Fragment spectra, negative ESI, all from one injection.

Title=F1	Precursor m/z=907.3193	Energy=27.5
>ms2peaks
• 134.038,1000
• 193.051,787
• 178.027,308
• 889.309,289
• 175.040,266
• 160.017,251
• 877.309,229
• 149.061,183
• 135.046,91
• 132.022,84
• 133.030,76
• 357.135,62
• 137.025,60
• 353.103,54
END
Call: Ion formula probably C50H51O16-. Estimated probability 0.84.
Peaks:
m/z 133.030 C8H5O2-
m/z 134.038 C8H6O2-•
m/z 135.046 C8H7O2-
m/z 137.025 C7H5O3-
m/z 149.061 C9H9O2-
m/z 175.040 C10H7O3-
m/z 178.027 C9H6O4-•
m/z 193.051 C10H9O4-
m/z 353.103 C20H17O6-
m/z 357.135 C20H21O6-
m/z 877.309 C49H49O15- loss of CH2O
m/z 889.309 C50H49O15- loss of H2O

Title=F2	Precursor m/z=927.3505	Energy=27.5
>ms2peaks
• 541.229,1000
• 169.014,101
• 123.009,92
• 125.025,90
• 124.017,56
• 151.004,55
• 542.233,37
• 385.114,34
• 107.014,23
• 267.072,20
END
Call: Ion formula probably C43H59O22-. Estimated probability 0.52.
Possible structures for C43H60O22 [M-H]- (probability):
CC=C1C(OC2OC(CO)C(O)C(O)C2O)OC=C(C(=O)OC)C1CC(=O)OC1CC(C)C2COC(=O)CC3C(=COC(OC4OC(CO)C(O)C(O)C4O)C3=CC)C(=O)OCC(C)C12, p=0.37
CC=C1C(OC2OC(CO)C(O)C(O)C2O)OC=C(C(=O)OC)C1CC(=O)OCC(C)C1CC2OC(=O)C3=COC(OC4OC(CO)C(O)C(O)C4O)C(=CC)C3CC(=O)OCC1C2C, p=0.07
CC=C1C(OC2OC(CO)C(O)C(O)C2O)OC=C(C(=O)OC)C1CC(=O)OCC1C(C)C2CC1C(C)COC(=O)C1=COC(OC3OC(CO)C(O)C(O)C3O)C(=CC)C1CC(=O)O2, p=0.04
none of these, p=0.52
Peaks:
m/z 125.025 C6H5O3-
m/z 169.014 C7H5O5-
m/z 541.229 C26H37O12-

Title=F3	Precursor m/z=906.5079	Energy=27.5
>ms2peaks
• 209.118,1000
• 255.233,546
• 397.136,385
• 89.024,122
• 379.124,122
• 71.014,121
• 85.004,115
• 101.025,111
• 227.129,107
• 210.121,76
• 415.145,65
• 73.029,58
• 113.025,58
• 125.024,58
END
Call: Fragments with one fitting formula: 125.024 C6H5O3-, 113.025 C5H5O3-, 101.025 C4H5O3-, 89.024 C3H5O3-, 73.029 C3H5O2-, 71.014 C3H3O2-. No formula scored well. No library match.

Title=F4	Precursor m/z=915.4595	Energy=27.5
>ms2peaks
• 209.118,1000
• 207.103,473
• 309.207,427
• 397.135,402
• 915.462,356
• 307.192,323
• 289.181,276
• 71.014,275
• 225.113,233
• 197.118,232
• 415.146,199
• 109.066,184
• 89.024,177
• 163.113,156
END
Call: Ion formula probably C45H71O19-. Estimated probability 0.59.
Peaks:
m/z 71.014 C3H3O2-
m/z 89.024 C3H5O3-
m/z 109.066 C7H9O-
m/z 163.113 C11H15O-
m/z 197.118 C11H17O3-
m/z 207.103 C12H15O3-
m/z 209.118 C12H17O3-
m/z 225.113 C12H17O4-
m/z 289.181 C18H25O3-
m/z 307.192 C18H27O4-
m/z 309.207 C18H29O4-
m/z 397.135 C15H25O12-
m/z 415.146 C15H27O13-
m/z 915.462 precursor

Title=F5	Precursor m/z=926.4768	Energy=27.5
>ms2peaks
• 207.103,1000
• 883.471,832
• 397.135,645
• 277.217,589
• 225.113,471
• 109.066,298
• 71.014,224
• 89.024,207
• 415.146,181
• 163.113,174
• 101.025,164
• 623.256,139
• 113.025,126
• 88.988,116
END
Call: Neutral losses: HNCO to 883.471. Fragments with one fitting formula: 163.113 C11H15O-, 113.025 C5H5O3-, 109.066 C7H9O-, 101.025 C4H5O3-, 89.024 C3H5O3-, 71.014 C3H3O2-. No formula scored well. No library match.

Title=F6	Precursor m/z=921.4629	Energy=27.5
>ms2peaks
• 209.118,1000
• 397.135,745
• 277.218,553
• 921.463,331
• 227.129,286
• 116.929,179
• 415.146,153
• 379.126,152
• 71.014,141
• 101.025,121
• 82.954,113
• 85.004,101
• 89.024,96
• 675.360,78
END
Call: Fragments with one fitting formula: 101.025 C4H5O3-, 89.024 C3H5O3-, 71.014 C3H3O2-. No formula scored well. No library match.

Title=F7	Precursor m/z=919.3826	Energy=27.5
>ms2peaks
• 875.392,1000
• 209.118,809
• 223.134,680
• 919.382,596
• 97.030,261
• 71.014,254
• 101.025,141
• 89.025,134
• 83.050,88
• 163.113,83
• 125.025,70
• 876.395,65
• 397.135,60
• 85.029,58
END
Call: Ion formula probably C42H63O22-. Estimated probability 0.63.
Peaks:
m/z 71.014 C3H3O2-
m/z 83.050 C5H7O-
m/z 85.029 C4H5O2-
m/z 89.025 C3H5O3-
m/z 97.030 C5H5O2-
m/z 101.025 C4H5O3-
m/z 125.025 C6H5O3-
m/z 163.113 C11H15O-
m/z 209.118 C12H17O3-
m/z 223.134 C13H19O3-
m/z 397.135 C15H25O12-
m/z 875.392 C41H63O20- loss of CO2
m/z 919.382 precursor

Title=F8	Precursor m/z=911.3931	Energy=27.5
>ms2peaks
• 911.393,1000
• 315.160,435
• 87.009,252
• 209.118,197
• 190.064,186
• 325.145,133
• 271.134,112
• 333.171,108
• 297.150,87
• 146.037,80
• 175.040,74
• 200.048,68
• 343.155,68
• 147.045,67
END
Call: Fragments with one fitting formula: 87.009 C3H3O3-. No formula scored well. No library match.

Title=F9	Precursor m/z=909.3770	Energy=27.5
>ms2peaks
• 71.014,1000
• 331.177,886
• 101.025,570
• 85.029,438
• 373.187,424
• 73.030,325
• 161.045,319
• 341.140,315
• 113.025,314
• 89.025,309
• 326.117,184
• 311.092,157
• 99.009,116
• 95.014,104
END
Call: Ion formula probably C44H61O20-. Estimated probability 0.63.
Peaks:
m/z 71.014 C3H3O2-
m/z 73.030 C3H5O2-
m/z 85.029 C4H5O2-
m/z 89.025 C3H5O3-
m/z 95.014 C5H3O2-
m/z 99.009 C4H3O3-
m/z 101.025 C4H5O3-
m/z 113.025 C5H5O3-
m/z 161.045 C6H9O5-
m/z 311.092 C18H15O5-
m/z 326.117 C19H18O5-•
m/z 331.177 C16H27O7-
m/z 341.140 C20H21O5-
m/z 373.187 C18H29O8-

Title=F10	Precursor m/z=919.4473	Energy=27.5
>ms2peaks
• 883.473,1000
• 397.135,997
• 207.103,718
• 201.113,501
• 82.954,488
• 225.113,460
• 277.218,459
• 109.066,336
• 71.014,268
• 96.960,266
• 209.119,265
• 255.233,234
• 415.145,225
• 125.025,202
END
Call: Neutral losses: HCl to 883.473. Fragments with one fitting formula: 125.025 C6H5O3-, 109.066 C7H9O-, 71.014 C3H3O2-. No formula scored well. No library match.

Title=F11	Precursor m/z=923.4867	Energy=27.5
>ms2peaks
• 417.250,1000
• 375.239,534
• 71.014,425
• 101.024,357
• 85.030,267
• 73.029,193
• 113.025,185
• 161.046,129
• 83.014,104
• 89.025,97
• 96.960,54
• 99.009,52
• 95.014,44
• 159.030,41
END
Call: Fragments with one fitting formula: 161.046 C6H9O5-, 113.025 C5H5O3-, 101.024 C4H5O3-, 99.009 C4H3O3-, 89.025 C3H5O3-, 85.030 C4H5O2-, 83.014 C4H3O2-, 73.029 C3H5O2-, 71.014 C3H3O2-. No formula scored well. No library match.

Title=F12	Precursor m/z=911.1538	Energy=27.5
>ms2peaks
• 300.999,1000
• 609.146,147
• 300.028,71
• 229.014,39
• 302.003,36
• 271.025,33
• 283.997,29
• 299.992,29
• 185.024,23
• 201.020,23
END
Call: Ion formula probably C41H35O24-. Estimated probability 0.51.

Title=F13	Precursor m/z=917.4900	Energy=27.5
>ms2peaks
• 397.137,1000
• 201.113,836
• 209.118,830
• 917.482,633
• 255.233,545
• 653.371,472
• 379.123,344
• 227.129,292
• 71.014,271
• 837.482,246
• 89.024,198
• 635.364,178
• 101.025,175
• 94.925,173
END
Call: Fragments with one fitting formula: 101.025 C4H5O3-, 89.024 C3H5O3-, 71.014 C3H3O2-. No formula scored well. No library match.

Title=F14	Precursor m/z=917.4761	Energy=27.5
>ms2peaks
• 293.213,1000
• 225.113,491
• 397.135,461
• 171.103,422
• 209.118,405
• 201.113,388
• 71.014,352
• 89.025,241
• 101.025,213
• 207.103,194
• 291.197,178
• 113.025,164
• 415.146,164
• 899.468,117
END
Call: Ion formula probably C45H73O19-.
Peaks:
m/z 71.014 C3H3O2-
m/z 89.025 C3H5O3-
m/z 101.025 C4H5O3-
m/z 113.025 C5H5O3-
m/z 171.103 C9H15O3-
m/z 201.113 C10H17O4-
m/z 207.103 C12H15O3-
m/z 209.118 C12H17O3-
m/z 225.113 C12H17O4-
m/z 291.197 C18H27O3-
m/z 293.213 C18H29O3-
m/z 397.135 C15H25O12-
m/z 415.146 C15H27O13-
m/z 899.468 C45H71O18- loss of H2O

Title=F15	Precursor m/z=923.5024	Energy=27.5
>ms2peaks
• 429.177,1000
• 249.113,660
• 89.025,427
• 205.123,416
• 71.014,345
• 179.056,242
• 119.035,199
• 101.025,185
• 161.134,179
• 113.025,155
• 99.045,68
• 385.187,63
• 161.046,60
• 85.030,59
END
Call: Ion formula probably C48H75O17-. Estimated probability 0.60.
Peaks:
m/z 71.014 C3H3O2-
m/z 85.030 C4H5O2-
m/z 89.025 C3H5O3-
m/z 99.045 C5H7O2-
m/z 101.025 C4H5O3-
m/z 113.025 C5H5O3-
m/z 119.035 C4H7O4-
m/z 161.046 C6H9O5-
m/z 161.134 C12H17-
m/z 179.056 C6H11O6-
m/z 205.123 C13H17O2-
m/z 249.113 C14H17O4-
m/z 385.187 C19H29O8-
m/z 429.177 C20H29O10-

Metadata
Species named by the depositors: Stachyurus yunnanensis
MS platform: Q Exactive
Study: Reference metabolome of Stachyurus yunnanensis, several tissues, redundant spectra removed
